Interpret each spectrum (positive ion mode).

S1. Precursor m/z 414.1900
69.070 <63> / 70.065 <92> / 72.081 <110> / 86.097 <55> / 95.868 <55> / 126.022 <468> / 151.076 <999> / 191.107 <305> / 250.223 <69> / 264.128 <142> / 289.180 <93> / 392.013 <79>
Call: Small ions: 86.097 C5H12N+, 72.081 C4H10N+, 70.065 C4H8N+, 69.070 C5H9+. No confident formula. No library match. RT = 3.9 min

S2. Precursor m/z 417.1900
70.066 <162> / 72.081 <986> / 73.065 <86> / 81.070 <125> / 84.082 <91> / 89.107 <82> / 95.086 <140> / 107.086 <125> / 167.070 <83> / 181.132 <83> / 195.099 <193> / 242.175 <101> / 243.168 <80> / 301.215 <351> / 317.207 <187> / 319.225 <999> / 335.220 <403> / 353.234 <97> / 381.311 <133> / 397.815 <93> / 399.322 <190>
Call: Small ions: 107.086 C8H11+, 95.086 C7H11+, 89.107 C4H13N2+, 84.082 C5H10N+, 81.070 C6H9+, 73.065 C4H9O+, 72.081 C4H10N+, 70.066 C4H8N+. No confident formula. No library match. RT = 3.7 min

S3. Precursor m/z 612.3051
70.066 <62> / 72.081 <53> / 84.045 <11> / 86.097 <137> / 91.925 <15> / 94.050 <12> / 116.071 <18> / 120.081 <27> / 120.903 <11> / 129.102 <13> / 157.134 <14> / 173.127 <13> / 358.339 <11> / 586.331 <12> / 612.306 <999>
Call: Small ions: 157.134 C8H17N2O+, 120.081 C8H10N+, 116.071 C5H10NO2+, 86.097 C5H12N+, 84.045 C4H6NO+, 72.081 C4H10N+, 70.066 C4H8N+. No confident formula. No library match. RT = 3.8 min

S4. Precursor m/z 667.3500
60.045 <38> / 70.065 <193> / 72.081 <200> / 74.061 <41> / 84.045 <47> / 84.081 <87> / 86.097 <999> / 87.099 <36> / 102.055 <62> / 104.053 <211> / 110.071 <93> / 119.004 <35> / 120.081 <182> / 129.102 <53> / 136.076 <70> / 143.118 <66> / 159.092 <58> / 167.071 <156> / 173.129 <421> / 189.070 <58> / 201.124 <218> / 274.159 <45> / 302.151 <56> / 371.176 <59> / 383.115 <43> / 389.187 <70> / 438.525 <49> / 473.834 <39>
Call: Ion C31H51N6O8S+, likely [M+H]+ of C31H50N6O8S; structure open. Estimated probability 0.80. RT = 3.8 min.
Peaks:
  389.187 C16H29N4O5S+
  371.176 C16H27N4O4S+
  302.151 C16H20N3O3+
  201.124 C9H17N2O3+
  173.129 C8H17N2O2+
  159.092 C10H11N2+
  143.118 C7H15N2O+
  136.076 C8H10NO+
  129.102 C6H13N2O+
  120.081 C8H10N+
  110.071 C5H8N3+
  104.053 C4H10NS+
  102.055 C4H8NO2+
  86.097 C5H12N+
  84.081 C5H10N+
  84.045 C4H6NO+
  74.061 C3H8NO+
  72.081 C4H10N+
  70.065 C4H8N+

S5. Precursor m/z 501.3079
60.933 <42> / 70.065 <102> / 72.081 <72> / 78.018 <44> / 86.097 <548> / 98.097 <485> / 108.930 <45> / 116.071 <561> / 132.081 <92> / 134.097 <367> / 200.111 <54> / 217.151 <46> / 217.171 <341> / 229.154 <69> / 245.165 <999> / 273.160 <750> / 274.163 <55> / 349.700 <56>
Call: Small ions: 134.097 C9H12N+, 132.081 C9H10N+, 116.071 C5H10NO2+, 98.097 C6H12N+, 86.097 C5H12N+, 72.081 C4H10N+, 70.065 C4H8N+. Formula candidates: C27H41N4O5+, score 0.25. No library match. RT = 4.0 min

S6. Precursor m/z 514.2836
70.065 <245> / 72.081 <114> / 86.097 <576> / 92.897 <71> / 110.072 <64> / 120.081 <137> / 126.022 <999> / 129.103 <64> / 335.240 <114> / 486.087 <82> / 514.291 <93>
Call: Ion formula probably C26H44NO7S+. Class: Steroids and steroid derivatives. Estimated probability 0.65. RT = 3.7 min.
Peaks:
  335.240 C21H35OS+ (C5H9NO6 lost)
  126.022 C2H8NO3S+
  120.081 C8H10N+
  86.097 C5H12N+
  72.081 C4H10N+
  70.065 C4H8N+

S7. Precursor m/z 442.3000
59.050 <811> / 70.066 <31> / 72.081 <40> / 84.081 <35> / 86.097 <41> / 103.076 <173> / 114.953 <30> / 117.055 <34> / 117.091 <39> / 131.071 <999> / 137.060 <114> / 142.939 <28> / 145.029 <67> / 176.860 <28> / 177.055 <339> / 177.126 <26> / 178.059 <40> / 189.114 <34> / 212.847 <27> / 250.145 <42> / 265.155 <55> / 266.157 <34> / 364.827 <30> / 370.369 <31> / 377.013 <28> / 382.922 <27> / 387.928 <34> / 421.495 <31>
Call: Small ions: 131.071 C6H11O3+, 103.076 C5H11O2+, 59.050 C3H7O+. Formula candidates: C24H44NO4S+, score 0.13. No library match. RT = 3.9 min

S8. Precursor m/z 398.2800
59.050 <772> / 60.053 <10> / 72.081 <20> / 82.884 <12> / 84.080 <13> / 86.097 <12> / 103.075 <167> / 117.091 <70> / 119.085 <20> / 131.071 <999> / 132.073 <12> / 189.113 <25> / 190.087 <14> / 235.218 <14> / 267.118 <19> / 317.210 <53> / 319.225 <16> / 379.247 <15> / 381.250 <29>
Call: Small ions: 131.071 C6H11O3+, 117.091 C6H13O2+, 103.075 C5H11O2+, 59.050 C3H7O+. No confident formula. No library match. RT = 3.8 min

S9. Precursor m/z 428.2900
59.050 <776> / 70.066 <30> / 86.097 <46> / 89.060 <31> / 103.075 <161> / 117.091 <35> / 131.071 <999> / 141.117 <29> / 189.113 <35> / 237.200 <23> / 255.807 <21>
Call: Small ions: 131.071 C6H11O3+, 103.075 C5H11O2+, 59.050 C3H7O+. Formula candidates: C25H38N3O3+, score 0.12. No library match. RT = 3.7 min

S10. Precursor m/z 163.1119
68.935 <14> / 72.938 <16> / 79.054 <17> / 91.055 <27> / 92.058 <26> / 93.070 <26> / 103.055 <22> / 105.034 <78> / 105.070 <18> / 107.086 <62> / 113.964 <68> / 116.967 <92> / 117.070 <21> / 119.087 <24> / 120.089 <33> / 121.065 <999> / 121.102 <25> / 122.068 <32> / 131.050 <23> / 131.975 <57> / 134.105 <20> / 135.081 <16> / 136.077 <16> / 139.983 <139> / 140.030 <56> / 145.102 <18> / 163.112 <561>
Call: Ion C11H15O+, likely [M+H]+ of C11H14O; structure open. Estimated probability 0.86. RT = 3.7 min.
Peaks:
  163.112 C11H15O+ precursor
  121.065 C8H9O+ (C3H6 lost)
  107.086 C8H11+ (C3H4O lost)
  105.034 C7H5O+ (C4H10 lost)
Possible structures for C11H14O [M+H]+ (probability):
  4'-Isopropylacetophenone, CC(=O)c1ccc(C(C)C)cc1 44%
  none of these 56%

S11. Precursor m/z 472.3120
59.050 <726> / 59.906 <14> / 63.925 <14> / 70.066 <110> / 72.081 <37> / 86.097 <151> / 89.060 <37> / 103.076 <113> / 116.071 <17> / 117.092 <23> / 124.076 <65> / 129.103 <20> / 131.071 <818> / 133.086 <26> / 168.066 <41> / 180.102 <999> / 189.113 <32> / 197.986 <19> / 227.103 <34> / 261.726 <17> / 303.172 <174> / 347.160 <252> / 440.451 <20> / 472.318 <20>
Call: Formula candidates: C21H46NO10+, score 0.65. Assuming C21H46NO10+: fragments: 180.102 C10H14NO2+, 168.066 C8H10NO3+, 131.071 C6H11O3+, 103.076 C5H11O2+, 59.050 C3H7O+. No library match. RT = 3.7 min

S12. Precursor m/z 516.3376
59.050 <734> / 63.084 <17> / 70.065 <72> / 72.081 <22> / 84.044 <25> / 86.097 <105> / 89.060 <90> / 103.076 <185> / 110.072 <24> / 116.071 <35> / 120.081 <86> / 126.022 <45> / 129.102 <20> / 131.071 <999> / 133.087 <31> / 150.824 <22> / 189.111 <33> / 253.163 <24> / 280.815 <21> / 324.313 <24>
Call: Small ions: 131.071 C6H11O3+, 120.081 C8H10N+, 103.076 C5H11O2+, 89.060 C4H9O2+, 86.097 C5H12N+, 70.065 C4H8N+, 59.050 C3H7O+. No confident formula. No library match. RT = 3.8 min

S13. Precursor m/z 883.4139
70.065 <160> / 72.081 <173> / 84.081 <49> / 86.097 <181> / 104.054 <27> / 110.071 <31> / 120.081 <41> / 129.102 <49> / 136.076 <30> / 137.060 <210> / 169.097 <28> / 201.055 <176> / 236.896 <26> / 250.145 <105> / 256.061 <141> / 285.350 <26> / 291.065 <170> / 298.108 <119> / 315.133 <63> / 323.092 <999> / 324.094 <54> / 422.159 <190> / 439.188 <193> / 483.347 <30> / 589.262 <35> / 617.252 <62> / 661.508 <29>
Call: Small ions: 86.097 C5H12N+, 72.081 C4H10N+, 70.065 C4H8N+. No confident formula. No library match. RT = 3.9 min

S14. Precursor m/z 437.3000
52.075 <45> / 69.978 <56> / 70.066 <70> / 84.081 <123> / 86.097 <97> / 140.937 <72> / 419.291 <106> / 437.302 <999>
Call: Ion C22H42N2NaO5+, likely [M+Na]+ of C22H42N2O5; structure open. Another ion of the same compound would help confirm this. Estimated probability 0.79. RT = 3.7 min.
Peaks:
  437.302 C22H42N2NaO5+ precursor
  86.097 C5H12N+
  84.081 C5H10N+
  70.066 C4H8N+

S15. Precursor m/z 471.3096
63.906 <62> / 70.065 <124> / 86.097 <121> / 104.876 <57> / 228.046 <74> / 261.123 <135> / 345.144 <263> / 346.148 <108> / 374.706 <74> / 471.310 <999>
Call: Small ions: 86.097 C5H12N+, 70.065 C4H8N+. No confident formula. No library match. RT = 3.9 min

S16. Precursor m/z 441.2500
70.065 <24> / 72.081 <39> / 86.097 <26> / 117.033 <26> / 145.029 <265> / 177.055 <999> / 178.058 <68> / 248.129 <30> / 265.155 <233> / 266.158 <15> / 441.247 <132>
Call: Formula candidates: C24H33N4O4+, score 0.63. Top candidate: [M+H]+ of C24H32N4O4. Assuming C24H33N4O4+: peaks explained: 265.155 C14H21N2O3+, 177.055 C10H9O3+, 145.029 C9H5O2+. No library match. RT = 3.6 min

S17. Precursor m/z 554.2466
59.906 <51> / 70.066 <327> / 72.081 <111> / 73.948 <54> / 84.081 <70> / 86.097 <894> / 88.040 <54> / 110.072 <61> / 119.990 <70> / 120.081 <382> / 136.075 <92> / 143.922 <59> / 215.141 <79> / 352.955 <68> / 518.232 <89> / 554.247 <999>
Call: Small ions: 120.081 C8H10N+, 110.072 C5H8N3+, 88.040 C3H6NO2+, 86.097 C5H12N+, 84.081 C5H10N+, 72.081 C4H10N+, 70.066 C4H8N+. No confident formula. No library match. RT = 3.7 min

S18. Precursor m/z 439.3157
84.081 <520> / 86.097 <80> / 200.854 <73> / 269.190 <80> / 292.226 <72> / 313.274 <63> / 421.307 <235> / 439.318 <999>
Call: Ion formula probably C24H43N2O5+. A better scan would help confirm this. Estimated probability 0.67. RT = 3.9 min.
Peaks:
  439.318 C24H43N2O5+ precursor
  421.307 C24H41N2O4+ (H2O lost)
  313.274 C19H37O3+ (C5H6N2O2 lost)
  86.097 C5H12N+
  84.081 C5H10N+

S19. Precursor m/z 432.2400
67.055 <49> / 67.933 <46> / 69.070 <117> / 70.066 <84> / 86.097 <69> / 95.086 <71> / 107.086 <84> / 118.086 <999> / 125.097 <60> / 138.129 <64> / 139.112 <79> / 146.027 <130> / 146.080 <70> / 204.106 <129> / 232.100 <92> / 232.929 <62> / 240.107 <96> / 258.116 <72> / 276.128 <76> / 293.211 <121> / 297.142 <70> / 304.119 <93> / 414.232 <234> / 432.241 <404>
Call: Ion formula probably C21H38NO6S+. A better scan would help confirm this. Estimated probability 0.56. RT = 4.0 min.
Peaks:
  432.241 C21H38NO6S+ precursor
  414.232 C21H36NO5S+ (H2O lost)
  293.211 C18H29O3+ (C3H9NO3S lost)
  258.116 C12H20NO3S+ (C9H18O3 lost)
  232.100 C10H18NO3S+
  204.106 C9H18NO2S+
  146.027 C5H8NO2S+
  139.112 C9H15O+
  138.129 C9H16N+
  125.097 C8H13O+
  118.086 C5H12NO2+
  107.086 C8H11+
  95.086 C7H11+
  86.097 C5H12N+
  70.066 C4H8N+
  69.070 C5H9+
  67.055 C5H7+

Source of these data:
Species: Mus musculus
MS platform: Q Exactive
Study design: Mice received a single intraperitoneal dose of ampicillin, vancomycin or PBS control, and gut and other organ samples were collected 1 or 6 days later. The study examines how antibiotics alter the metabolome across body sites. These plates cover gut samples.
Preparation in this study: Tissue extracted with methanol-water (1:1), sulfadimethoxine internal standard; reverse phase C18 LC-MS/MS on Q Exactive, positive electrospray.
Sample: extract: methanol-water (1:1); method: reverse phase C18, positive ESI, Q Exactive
Project: ABX 3D Mouse Plates 1-16
MassIVE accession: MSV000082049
